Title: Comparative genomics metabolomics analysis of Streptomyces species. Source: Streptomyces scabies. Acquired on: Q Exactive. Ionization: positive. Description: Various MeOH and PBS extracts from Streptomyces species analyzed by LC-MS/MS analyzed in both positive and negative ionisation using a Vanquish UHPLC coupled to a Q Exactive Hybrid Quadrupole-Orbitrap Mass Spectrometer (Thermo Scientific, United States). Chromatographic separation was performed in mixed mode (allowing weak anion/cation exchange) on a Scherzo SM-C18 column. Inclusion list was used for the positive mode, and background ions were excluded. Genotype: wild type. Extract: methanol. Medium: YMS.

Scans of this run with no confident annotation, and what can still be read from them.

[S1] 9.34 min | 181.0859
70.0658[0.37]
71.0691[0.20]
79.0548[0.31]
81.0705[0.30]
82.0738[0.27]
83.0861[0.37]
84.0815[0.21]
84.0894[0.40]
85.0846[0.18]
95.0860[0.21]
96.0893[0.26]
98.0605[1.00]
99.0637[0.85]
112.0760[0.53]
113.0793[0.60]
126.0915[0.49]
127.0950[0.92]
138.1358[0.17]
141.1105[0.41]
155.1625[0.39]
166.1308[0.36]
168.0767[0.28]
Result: Mass differences fit C3H2O3 to 95.0860. Fragments with one fitting formula: 168.0767 C7H10N3O2+, 112.0760 C6H10NO+, 95.0860 C7H11+, 83.0861 C6H11+, 81.0705 C6H9+.

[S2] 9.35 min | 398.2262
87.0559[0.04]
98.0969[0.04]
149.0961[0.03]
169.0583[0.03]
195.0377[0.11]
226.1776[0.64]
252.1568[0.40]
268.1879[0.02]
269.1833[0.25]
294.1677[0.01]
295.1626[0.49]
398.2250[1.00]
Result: Mass differences fit C5H7NO3 to 269.1833. Fragments with one fitting formula: 98.0969 C6H12N+, 87.0559 C3H7N2O+.

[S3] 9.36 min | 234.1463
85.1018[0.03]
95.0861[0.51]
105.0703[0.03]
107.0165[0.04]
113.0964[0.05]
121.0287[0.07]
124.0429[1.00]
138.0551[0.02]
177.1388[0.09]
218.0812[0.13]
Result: Composition C12H21NNaO2+; not identified further. This ion alone may not settle the call. Much of the strong signal is not assigned to this ion.
